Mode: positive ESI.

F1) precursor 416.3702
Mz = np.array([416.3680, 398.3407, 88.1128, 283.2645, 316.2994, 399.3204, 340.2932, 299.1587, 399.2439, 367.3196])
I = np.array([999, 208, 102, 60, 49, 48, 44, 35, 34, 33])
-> Tentative formulas, best first: C24H50NO4+ 0.55. Under C24H50NO4+: main product ions: 367.3196 C23H43O3+, 316.2994 C22H38N+, 283.2645 C18H35O2+. Retention 3.3 min.

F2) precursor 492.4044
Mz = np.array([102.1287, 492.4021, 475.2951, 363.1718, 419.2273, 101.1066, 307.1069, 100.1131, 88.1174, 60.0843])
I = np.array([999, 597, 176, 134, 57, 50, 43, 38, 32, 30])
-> Tentative composition C28H55NNaO4+. Another ion of the same compound would help confirm this. Retention 3.4 min.

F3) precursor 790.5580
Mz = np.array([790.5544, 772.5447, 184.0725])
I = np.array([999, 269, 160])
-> Tentative composition C42H81NO10P+. Retention 3.4 min.
Fragment ions: 790.5544 C42H81NO10P+ (precursor) | 772.5447 C42H79NO9P+ (loss of H2O) | 184.0725 C5H15NO4P+

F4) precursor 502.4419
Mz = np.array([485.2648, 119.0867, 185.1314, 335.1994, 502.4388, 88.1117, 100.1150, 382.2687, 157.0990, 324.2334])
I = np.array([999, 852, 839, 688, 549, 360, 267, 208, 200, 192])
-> Fragments with one fitting formula: 88.1117 C5H14N+. Retention 3.4 min.

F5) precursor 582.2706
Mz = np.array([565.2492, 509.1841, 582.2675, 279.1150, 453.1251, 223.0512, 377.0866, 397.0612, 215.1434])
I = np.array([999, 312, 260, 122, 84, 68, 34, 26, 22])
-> Tentative composition C29H46NO7P2+. Retention 3.4 min.
Fragment ions: 582.2675 C29H46NO7P2+ (precursor) | 565.2492 C29H43O7P2+ (loss of NH3) | 509.1841 C25H35O7P2+ (loss of C4H11N) | 453.1251 C21H27O7P2+ (loss of C8H19N) | 279.1150 C15H20O3P+ | 223.0512 C11H12O3P+

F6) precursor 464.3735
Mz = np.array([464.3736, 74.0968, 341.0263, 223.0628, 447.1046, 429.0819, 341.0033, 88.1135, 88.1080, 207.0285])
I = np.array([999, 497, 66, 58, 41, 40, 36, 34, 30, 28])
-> Tentative composition C28H50NO4+. A better scan would help confirm this. Retention 3.4 min.
Fragment ions: 464.3736 C28H50NO4+ (precursor) | 74.0968 C4H12N+

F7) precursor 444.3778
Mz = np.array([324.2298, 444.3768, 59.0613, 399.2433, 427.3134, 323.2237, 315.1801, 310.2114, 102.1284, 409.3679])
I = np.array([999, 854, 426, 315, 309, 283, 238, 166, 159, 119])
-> Fragments with one fitting formula: 102.1284 C6H16N+, 59.0613 C2H7N2+. Retention 3.3 min.

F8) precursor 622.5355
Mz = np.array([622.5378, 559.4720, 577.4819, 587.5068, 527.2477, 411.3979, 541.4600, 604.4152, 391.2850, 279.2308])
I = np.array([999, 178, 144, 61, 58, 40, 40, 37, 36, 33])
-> Tentative composition C38H72NO5+. Retention 3.3 min.
Fragment ions: 622.5378 C38H72NO5+ (precursor) | 587.5068 C38H67O4+ (loss of H2O + NH3) | 577.4819 C36H65O5+ (loss of C2H7N) | 559.4720 C36H63O4+ (loss of C2H9NO) | 541.4600 C36H61O3+ (loss of C2H11NO2) | 279.2308 C18H31O2+

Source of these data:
Run type: pooled QC
Method: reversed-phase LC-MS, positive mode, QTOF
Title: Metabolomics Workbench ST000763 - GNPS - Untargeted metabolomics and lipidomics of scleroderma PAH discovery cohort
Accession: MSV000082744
